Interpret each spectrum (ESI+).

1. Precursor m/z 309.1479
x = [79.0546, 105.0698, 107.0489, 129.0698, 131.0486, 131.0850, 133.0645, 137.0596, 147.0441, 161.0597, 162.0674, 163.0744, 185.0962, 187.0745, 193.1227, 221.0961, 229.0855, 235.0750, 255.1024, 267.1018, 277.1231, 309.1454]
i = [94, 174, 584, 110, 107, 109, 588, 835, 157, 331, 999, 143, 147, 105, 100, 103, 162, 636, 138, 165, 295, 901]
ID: Mass differences fit C3H6 to 267.1018. Tentative formulas, best first: C20H21O3+ (81% of fragment height). Assuming C20H21O3+: fragments: 277.1231 C19H17O2+, 267.1018 C17H15O3+, 235.0750 C16H11O2+, 229.0855 C14H13O3+, 221.0961 C16H13O+, 193.1227 C12H17O2+, 187.0745 C12H11O2+, 185.0962 C13H13O+, 163.0744 C10H11O2+, 161.0597 C10H9O2+, 147.0441 C9H7O2+, 137.0596 C8H9O2+, 133.0645 C9H9O+, 131.0850 C10H11+, 131.0486 C9H7O+, 129.0698 C10H9+, 107.0489 C7H7O+, 105.0698 C8H9+, 79.0546 C6H7+. Retention time: 306 s.

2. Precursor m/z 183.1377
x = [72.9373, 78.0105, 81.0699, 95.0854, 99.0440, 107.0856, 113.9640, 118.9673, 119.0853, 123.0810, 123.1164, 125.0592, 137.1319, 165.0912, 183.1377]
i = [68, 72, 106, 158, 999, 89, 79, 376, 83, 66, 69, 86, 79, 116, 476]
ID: Likely formula C11H18O2 ([M+H]+, ion C11H19O2+). Estimated probability 0.83. Retention time: 303 s.
Peak formulas, by exact mass: 81.0699 = C6H9+; 95.0854 = C7H11+ (loss of C4H8O2); 99.0440 = C5H7O2+ (loss of C6H12); 107.0856 = C8H11+ (loss of C3H8O2); 119.0853 = C9H11+ (loss of C2H8O2); 123.0810 = C8H11O+ (loss of C3H8O); 123.1164 = C9H15+ (loss of C2H4O2); 125.0592 = C7H9O2+ (loss of C4H10); 137.1319 = C10H17+ (loss of CH2O2); 183.1377 = C11H19O2+ precursor
Structure candidates for C11H18O2 [M+H]+, most likely first: hexyl pent-4-ynoate, C#CCCC(=O)OCCCCCC (0.13); not listed (0.87)

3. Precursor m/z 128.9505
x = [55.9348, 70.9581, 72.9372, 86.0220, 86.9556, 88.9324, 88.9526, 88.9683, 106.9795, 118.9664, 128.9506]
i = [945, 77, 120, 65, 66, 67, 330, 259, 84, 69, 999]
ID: Reads as inorganic or metal-containing ion. Estimated probability 0.80. Retention time: 304 s.

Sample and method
Source: Homo sapiens
Instrument: Q Exactive
Preparation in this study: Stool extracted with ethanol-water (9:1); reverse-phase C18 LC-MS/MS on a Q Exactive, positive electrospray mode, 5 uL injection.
Sample metadata: extract: ethanol-water (9:1); treatment: sleep restriction/sleep loss; time: visit 2; material: stool; method: C18 reverse phase, positive mode, Q Exactive
Project: ONR Primary - Stool
Accession: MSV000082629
